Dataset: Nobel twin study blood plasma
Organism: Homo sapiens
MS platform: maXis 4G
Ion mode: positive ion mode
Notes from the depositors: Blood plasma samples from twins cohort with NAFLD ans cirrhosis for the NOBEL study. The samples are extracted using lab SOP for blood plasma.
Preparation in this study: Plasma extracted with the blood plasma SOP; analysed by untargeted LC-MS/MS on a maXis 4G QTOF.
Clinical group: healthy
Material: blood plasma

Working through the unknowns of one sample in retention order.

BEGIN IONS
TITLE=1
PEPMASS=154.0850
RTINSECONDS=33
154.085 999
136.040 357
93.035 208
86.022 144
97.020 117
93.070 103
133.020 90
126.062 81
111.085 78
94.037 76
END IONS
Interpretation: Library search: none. No confident formula. Neutral losses: C5H8 to 86.022. By mass alone: 93.070 C7H9+.

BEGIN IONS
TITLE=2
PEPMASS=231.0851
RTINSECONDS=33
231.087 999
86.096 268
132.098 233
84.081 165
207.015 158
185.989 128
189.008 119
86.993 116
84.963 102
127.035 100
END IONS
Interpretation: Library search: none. No confident formula. By mass alone: 84.081 C5H10N+. Possible markers: 84.081 (lysine or pipecolate immonium).

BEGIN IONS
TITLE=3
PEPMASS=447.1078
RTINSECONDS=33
271.075 999 C11H15N2O4S+ (loss of C6H8O6)
182.029 867 C8H8NO2S+
447.108 634 precursor
140.017 578 C6H6NOS+
208.042 481
317.110 225 C13H19NO8+•
272.083 199 C8H18NO7S+ (loss of C9H5NO3)
183.033 193
166.031 189
225.072 169
END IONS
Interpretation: Tentative composition C17H23N2O10S+. Estimated probability 0.57.

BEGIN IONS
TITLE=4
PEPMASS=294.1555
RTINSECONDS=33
276.144 999 C12H22NO6+ (loss of H2O)
294.154 249 precursor
132.103 205 C6H14NO2+ (loss of C6H10O5)
230.144 172
86.098 165 C5H12N+
277.146 121
248.146 114
240.125 112 C12H18NO4+ (loss of 3 H2O)
127.036 100
144.100 99
END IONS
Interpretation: Likely formula C12H23NO7 ([M+H]+, ion C12H24NO7+). Estimated probability 0.81.

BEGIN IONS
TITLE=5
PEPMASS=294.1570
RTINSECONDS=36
276.144 999 C12H22NO6+ (loss of H2O)
258.134 423 C12H20NO5+ (loss of 2 H2O)
230.141 370 C11H20NO4+ (loss of CH2O2 + H2O)
265.063 146
132.100 109
166.062 107
277.147 101
165.035 92
294.159 92 precursor
248.147 78
END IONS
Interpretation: Tentative composition C12H24NO7+. Estimated probability 0.81.

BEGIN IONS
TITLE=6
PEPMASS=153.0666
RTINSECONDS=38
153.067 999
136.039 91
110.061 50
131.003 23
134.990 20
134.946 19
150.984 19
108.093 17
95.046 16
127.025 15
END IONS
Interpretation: Likely formula C7H8N2O2 ([M+H]+, ion C7H9N2O2+).

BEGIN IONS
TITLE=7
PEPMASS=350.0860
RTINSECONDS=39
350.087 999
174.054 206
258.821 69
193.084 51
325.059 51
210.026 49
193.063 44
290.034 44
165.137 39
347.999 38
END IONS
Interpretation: The ion is C14H17NNaO8+. This scan alone may not settle the call.

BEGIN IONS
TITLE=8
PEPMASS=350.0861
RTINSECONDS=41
350.085 999 precursor
174.053 343 C8H9NNaO2+ (loss of C6H8O6)
175.056 59
192.064 45 C8H11NNaO3+ (loss of C6H6O5)
193.065 14
152.072 14 C8H10NO2+ (loss of C6H7NaO6)
249.185 13
235.035 12
175.138 12
180.998 10
END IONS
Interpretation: Likely Acetaminophen glucuronide, CC(=O)Nc1ccc(OC2OC(C(=O)O)C(O)C(O)C2O)cc1 or a close isomer (C14H17NO8, [M+Na]+). This scan alone may not settle the call. Estimated probability 0.83.
Chance of each structure for C14H17NO8 [M+Na]+: Acetaminophen glucuronide, CC(=O)Nc1ccc(OC2OC(C(=O)O)C(O)C(O)C2O)cc1 83% | something else 17%
